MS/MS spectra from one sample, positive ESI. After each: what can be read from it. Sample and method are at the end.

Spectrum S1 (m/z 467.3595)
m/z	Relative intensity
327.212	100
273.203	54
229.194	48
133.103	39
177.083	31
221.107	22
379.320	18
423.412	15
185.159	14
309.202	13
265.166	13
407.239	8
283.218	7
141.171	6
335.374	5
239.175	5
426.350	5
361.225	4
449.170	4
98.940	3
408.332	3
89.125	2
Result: Ion formula probably C24H51O8+. A better scan would help confirm this. Some main peaks are unassigned, so the spectrum may be mixed. RT = 6.1 min

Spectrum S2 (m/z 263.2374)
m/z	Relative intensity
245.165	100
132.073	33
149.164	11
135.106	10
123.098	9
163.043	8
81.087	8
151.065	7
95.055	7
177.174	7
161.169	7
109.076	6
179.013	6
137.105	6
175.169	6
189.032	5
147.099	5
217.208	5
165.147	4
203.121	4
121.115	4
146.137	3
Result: Composition C18H31O+; not identified further. A better scan would help confirm this. Some main peaks are unassigned, so the spectrum may be mixed. RT = 8.5 min

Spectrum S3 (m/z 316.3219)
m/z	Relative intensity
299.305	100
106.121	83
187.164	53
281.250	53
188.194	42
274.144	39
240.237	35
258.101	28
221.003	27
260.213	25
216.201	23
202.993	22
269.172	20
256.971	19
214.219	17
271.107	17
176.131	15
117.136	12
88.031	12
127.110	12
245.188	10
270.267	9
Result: Ion formula probably C19H42NO2+. Some main peaks are unassigned, so the spectrum may be mixed. RT = 9.8 min

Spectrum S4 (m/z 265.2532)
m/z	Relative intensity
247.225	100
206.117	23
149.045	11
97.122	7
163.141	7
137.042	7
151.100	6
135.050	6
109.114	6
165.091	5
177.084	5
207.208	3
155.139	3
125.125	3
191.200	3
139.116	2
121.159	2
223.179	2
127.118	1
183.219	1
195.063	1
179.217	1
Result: Composition C18H33O+; not identified further. A better scan would help confirm this. Some main peaks are unassigned, so the spectrum may be mixed. RT = 9.8 min

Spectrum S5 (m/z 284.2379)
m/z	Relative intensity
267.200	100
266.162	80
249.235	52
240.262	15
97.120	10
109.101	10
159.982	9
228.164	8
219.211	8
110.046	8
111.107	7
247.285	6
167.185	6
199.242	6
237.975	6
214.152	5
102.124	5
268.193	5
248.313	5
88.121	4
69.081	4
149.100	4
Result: Ion formula probably C20H30N+. Some main peaks are unassigned, so the spectrum may be mixed. RT = 10.5 min

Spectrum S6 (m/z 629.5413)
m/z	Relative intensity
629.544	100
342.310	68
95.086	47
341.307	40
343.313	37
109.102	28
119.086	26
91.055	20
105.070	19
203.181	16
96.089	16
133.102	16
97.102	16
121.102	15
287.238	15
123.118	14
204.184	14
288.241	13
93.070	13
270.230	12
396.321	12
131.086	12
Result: Fragments with one fitting formula: 133.102 C10H13+, 131.086 C10H11+, 123.118 C9H15+, 121.102 C9H13+, 119.086 C9H11+, 109.102 C8H13+, 105.070 C8H9+, 97.102 C7H13+, 95.086 C7H11+, 93.070 C7H9+, 91.055 C7H7+. Possible markers: 91.055 (benzyl or tropylium). RT = 17.6 min

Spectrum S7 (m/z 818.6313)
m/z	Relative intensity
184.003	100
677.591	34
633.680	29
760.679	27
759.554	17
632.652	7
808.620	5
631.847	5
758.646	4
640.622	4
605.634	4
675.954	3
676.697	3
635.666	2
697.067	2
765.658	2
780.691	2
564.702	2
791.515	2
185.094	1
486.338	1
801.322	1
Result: Ion formula probably C52H84NO6+. RT = 19.5 min

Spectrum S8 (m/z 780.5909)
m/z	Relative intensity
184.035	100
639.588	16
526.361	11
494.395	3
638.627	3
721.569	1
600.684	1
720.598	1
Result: Ion formula probably C45H83NO7P+. RT = 21.2 min

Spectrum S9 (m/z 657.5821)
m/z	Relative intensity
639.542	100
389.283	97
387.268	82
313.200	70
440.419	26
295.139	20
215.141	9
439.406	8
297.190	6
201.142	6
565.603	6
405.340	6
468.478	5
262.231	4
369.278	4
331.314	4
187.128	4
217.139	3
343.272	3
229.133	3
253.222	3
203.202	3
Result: Composition C43H77O4+; not identified further. A better scan would help confirm this. Some main peaks are unassigned, so the spectrum may be mixed. RT = 24.6 min

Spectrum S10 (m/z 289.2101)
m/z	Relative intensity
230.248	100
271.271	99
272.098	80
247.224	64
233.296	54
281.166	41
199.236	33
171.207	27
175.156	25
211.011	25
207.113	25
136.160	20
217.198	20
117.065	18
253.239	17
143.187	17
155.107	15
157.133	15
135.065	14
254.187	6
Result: Not annotated. RT = 26.4 min

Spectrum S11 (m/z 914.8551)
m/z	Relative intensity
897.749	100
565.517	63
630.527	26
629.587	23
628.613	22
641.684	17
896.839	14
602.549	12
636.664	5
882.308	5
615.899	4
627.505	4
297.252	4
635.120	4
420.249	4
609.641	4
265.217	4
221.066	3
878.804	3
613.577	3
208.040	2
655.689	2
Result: Ion formula probably C59H112NO5+. RT = 29.7 min

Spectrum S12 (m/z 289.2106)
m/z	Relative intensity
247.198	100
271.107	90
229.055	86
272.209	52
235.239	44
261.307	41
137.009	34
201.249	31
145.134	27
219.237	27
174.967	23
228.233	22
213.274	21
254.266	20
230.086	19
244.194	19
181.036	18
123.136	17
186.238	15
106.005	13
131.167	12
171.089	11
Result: Not annotated. RT = 29.8 min

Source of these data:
Species: Homo sapiens
Instrument: LTQ Orbitrap Velos
Preparation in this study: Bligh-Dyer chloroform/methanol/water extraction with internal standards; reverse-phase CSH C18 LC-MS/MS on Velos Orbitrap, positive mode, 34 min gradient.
Run details: material: cells; strain: HEK293T-ACE2; treatment: SARS-CoV-2 infection (USA-WA1/2020)
Project: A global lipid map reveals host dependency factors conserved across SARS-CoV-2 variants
